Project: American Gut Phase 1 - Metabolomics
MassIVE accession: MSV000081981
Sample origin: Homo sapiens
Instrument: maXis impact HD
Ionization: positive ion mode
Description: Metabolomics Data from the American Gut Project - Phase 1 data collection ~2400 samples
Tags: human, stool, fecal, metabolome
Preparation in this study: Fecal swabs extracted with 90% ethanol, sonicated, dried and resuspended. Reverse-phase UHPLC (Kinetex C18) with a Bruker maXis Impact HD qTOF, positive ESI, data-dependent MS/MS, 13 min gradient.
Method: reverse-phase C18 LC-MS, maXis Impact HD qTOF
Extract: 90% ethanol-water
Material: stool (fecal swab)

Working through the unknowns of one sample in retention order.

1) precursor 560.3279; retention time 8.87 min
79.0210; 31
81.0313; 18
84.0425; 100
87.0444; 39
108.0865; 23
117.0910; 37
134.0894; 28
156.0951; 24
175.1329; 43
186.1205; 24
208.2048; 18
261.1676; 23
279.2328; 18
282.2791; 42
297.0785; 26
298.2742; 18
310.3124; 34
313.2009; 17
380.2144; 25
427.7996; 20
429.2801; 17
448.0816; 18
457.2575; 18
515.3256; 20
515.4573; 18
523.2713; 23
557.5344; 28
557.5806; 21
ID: Low-mass fragments fit 117.0910 C6H13O2+, 87.0444 C4H7O2+. No confident formula. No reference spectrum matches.

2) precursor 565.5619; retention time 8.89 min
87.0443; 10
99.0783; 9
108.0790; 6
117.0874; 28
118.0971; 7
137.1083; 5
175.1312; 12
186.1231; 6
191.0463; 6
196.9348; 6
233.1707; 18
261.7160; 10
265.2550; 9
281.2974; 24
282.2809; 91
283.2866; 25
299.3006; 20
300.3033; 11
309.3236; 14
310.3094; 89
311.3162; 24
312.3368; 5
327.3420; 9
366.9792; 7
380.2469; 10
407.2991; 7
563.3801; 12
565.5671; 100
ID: Low-mass fragments fit 118.0971 C4H12N3O+, 87.0443 C4H7O2+. No confident formula. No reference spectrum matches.

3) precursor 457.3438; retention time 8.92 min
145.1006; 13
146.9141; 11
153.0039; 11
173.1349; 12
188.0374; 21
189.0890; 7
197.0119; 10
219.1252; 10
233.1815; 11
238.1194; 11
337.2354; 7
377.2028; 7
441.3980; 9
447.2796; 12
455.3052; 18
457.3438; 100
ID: Ion formula probably C28H45N2O3+. This scan alone may not settle the call.

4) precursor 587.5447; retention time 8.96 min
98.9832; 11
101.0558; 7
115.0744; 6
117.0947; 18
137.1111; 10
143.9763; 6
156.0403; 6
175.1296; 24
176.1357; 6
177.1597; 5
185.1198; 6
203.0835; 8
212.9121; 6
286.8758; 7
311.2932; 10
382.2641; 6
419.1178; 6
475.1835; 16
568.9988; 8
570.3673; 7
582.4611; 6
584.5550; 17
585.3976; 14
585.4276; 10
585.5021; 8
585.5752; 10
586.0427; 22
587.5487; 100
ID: Ion formula probably C36H72N2NaO2+. Another ion of the same compound would help confirm this.

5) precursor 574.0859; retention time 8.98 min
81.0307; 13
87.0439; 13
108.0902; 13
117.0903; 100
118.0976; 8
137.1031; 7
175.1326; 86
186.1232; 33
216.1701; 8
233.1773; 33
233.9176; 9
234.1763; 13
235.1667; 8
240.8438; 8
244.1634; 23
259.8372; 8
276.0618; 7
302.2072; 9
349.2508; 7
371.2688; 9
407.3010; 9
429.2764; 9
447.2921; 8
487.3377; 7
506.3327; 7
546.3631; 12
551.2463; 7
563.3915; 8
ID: Low-mass fragments fit 118.0976 C4H12N3O+, 87.0439 C4H7O2+. No confident formula. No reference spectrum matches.

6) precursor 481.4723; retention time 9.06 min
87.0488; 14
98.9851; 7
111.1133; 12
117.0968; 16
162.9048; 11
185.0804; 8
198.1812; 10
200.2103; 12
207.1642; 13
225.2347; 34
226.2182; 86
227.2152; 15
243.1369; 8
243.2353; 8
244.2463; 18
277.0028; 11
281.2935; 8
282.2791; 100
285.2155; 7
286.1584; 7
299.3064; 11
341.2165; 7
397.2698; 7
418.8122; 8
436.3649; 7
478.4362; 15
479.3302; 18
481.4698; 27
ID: Composition C30H61N2O2+; not identified further. This scan alone may not settle the call.

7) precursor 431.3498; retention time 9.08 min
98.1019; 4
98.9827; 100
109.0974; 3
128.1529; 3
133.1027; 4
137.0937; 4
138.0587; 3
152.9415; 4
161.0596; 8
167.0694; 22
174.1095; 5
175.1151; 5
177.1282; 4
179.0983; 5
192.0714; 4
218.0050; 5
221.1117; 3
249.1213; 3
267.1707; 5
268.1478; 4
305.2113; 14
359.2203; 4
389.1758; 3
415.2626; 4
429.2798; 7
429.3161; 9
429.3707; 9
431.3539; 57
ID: Ion formula probably C28H47O3+. This scan alone may not settle the call. Much of the strong signal is not assigned to this ion.

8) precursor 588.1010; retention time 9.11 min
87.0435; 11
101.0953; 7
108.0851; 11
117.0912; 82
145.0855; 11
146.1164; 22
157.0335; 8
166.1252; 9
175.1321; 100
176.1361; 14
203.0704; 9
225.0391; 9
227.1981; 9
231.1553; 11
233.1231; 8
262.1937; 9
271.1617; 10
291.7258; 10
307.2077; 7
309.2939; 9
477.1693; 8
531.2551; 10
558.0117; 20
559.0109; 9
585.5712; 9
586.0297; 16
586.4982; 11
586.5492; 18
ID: Low-mass fragments fit 117.0912 C6H13O2+, 87.0435 C4H7O2+. No confident formula. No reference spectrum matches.

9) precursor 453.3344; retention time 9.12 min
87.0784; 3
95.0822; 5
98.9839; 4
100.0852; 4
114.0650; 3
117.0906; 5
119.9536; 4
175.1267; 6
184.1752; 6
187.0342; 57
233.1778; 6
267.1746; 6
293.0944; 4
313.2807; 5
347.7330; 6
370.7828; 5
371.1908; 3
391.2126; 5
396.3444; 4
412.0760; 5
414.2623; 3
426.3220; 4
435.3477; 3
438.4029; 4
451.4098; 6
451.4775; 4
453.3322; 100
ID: Ion formula probably C30H45O3+. This scan alone may not settle the call.

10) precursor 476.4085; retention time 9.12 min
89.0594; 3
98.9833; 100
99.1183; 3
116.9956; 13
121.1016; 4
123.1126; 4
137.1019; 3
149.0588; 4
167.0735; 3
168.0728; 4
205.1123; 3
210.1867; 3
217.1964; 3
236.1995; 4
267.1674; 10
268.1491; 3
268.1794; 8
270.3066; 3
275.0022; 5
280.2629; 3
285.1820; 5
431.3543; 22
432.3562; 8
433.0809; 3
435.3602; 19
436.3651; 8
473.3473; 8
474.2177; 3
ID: Ion formula probably C30H54NO3+. This scan alone may not settle the call. Much of the strong signal is not assigned to this ion.

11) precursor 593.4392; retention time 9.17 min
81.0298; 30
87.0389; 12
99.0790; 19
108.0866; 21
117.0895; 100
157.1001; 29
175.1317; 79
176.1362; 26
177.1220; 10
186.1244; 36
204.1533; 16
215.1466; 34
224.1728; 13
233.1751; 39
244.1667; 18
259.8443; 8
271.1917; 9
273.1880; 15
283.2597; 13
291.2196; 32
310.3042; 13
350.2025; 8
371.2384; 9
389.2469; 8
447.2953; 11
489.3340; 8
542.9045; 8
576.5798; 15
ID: Ion formula probably C30H61N2O9+. This scan alone may not settle the call.

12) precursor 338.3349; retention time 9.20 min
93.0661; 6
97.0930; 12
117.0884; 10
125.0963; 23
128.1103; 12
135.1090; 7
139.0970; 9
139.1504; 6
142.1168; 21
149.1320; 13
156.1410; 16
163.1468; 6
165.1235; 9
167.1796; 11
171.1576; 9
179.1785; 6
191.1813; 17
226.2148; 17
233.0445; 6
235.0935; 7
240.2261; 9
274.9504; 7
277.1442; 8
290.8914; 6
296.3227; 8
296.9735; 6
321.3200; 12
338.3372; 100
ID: Neutral losses: C2H2O to 296.3227. Low-mass fragments fit 125.0963 C8H13O+. No confident formula. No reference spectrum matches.

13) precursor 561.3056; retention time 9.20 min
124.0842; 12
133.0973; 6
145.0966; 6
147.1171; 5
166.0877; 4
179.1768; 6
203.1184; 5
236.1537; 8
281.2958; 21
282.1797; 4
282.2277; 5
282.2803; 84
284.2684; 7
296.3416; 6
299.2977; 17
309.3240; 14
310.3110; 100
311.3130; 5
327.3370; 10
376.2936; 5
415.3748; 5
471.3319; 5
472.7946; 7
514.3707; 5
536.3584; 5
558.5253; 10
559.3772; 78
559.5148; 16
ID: Low-mass fragments fit 147.1171 C11H15+, 145.0966 C6H13N2O2+. No confident formula. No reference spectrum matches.

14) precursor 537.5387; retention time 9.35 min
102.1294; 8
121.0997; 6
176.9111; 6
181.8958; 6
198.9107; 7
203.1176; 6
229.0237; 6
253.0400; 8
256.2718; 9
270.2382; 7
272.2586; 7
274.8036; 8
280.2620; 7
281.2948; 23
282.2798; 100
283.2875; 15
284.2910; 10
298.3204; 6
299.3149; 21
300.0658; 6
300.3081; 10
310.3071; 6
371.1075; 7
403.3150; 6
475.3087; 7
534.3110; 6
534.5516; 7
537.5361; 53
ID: [M+H]+ of C34H68N2O2; a weak lead is N-[2-(hexadecanoylamino)ethyl]hexadecanamide, CCCCCCCCCCCCCCCC(=O)NCCNC(=O)CCCCCCCCCCCCCCC or something close to it. This scan alone may not settle the call. Estimated probability 0.60.
Peaks: 537.5361 = C34H69N2O2+ (precursor); 282.2798 = C18H36NO+; 281.2948 = C18H37N2+; 280.2620 = C18H34NO+; 272.2586 = C16H34NO2+
Chance of each structure for C34H68N2O2 [M+H]+: N-[2-(hexadecanoylamino)ethyl]hexadecanamide, CCCCCCCCCCCCCCCC(=O)NCCNC(=O)CCCCCCCCCCCCCCC (0.60); not listed (0.40)

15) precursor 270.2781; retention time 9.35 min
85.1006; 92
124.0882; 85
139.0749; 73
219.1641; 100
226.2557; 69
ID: Ion formula probably C17H36NO+. Possibly formed in the source.

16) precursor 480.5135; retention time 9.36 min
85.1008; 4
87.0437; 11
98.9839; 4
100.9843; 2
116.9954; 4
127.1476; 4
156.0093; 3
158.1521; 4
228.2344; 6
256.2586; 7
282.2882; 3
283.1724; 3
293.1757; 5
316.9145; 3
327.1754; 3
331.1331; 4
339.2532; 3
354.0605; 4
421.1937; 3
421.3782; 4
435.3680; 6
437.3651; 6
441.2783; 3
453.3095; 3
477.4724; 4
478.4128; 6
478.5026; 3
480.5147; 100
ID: Ion formula probably C32H66NO+. This scan alone may not settle the call.

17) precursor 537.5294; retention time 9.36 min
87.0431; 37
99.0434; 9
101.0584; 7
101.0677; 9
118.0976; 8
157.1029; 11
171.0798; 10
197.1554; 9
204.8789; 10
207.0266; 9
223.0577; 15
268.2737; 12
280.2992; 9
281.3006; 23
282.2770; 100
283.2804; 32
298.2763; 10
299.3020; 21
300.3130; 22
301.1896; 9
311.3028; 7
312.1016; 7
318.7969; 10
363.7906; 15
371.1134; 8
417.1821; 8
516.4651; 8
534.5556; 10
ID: Low-mass fragments fit 118.0976 C4H12N3O+, 87.0431 C4H7O2+. No confident formula. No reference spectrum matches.

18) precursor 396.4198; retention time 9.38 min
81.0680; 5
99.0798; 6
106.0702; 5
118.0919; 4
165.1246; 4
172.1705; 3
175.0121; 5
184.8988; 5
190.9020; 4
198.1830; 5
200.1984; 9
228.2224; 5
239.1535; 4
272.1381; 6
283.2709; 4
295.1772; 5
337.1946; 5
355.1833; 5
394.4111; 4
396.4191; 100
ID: Ion formula probably C26H54NO+. This scan alone may not settle the call.

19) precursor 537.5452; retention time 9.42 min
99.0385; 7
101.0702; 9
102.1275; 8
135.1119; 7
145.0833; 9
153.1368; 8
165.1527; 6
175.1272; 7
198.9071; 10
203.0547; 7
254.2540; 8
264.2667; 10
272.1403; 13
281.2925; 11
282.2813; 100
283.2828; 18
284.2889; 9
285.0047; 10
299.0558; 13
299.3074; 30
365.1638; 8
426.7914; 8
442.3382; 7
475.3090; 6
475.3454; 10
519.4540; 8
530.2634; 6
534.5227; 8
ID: Low-mass fragments fit 135.1119 C5H15N2O2+, 102.1275 C6H16N+, 101.0702 C4H9N2O+. No confident formula. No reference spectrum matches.
